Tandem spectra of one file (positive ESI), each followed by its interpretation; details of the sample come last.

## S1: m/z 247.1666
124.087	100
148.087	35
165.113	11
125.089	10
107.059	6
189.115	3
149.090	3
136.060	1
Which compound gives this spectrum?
Assigned ions: 165.113 C8H13N4+, 148.087 C8H10N3+, 124.087 C6H10N3+. Ion formula probably C12H19N6+. Retention 787 s.

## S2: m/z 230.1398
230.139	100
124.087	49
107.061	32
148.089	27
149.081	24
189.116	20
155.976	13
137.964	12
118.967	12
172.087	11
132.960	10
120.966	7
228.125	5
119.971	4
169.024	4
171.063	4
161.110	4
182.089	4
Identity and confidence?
The ion is C12H16N5+. This ion alone may not settle the call. Retention 787 s.

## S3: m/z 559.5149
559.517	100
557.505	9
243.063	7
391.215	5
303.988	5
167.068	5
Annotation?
Ion formula probably C34H68N2NaO2+. This ion alone may not settle the call. Retention 756 s.

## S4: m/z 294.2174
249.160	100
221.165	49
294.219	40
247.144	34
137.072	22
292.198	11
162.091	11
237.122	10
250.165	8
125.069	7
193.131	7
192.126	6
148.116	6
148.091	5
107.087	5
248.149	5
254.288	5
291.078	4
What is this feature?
Mass differences fit C2H7N to 249.160. Candidate ion formulas, none certain: C16H28N3O2+ 0.12. Retention 762 s.

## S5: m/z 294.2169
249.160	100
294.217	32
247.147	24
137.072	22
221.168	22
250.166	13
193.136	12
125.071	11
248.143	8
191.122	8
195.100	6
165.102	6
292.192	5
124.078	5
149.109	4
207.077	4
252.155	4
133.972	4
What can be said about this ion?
By mass alone: 165.102 C9H13N2O+, 125.071 C6H9N2O+. Retention 697 s.

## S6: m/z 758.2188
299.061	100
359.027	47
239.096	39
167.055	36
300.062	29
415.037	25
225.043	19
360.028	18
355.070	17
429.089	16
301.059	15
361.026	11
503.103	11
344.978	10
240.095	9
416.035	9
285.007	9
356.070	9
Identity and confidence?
Likely siloxane background ion. Retention 724 s.

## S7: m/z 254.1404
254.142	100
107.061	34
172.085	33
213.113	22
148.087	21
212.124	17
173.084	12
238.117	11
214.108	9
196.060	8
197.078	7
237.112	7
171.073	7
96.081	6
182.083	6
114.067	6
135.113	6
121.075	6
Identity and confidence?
By mass alone: 148.087 C8H10N3+, 107.061 C6H7N2+, 96.081 C6H10N+. Retention 785 s.

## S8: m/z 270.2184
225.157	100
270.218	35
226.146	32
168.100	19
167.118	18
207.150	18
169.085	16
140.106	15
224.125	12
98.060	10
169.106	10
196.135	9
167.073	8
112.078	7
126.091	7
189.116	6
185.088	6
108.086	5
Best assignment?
Ion formula probably C14H28N3O2+. This scan alone may not settle the call. Some main peaks are unassigned, so the spectrum may be mixed. Retention 779 s.

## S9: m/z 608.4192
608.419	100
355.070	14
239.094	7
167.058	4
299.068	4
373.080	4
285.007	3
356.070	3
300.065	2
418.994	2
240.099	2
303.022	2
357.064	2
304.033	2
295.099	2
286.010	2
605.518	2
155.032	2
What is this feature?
Likely siloxane background ion. Retention 757 s.

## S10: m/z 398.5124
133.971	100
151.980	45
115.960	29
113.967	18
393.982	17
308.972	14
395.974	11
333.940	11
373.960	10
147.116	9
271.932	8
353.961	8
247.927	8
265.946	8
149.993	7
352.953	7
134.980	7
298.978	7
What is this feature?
Likely inorganic or metal-containing ion. Retention 807 s.

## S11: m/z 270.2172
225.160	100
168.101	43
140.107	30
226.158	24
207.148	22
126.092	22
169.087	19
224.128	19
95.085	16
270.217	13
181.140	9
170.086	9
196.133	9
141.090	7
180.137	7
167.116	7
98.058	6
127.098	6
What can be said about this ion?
Mass differences fit C2H7N to 225.160. Ion formula probably C14H28N3O2+. This scan alone may not settle the call. Retention 751 s.

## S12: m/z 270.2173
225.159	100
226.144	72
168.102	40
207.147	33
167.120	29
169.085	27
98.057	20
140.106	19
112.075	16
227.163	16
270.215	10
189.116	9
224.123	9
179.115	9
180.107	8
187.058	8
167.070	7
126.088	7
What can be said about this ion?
Mass differences fit C2H7N to 225.159. The ion is C14H28N3O2+. This scan alone may not settle the call. Retention 720 s.

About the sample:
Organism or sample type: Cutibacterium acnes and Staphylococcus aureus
Instrument: maXis
Setting: anaerobic
Treatment: coculture
Method: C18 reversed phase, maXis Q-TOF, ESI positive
Medium: BHI with XAD16
Material: culture XAD16 extract
Strain: KPA171202 and JE2
Extract: methanol-water (4:1)
Data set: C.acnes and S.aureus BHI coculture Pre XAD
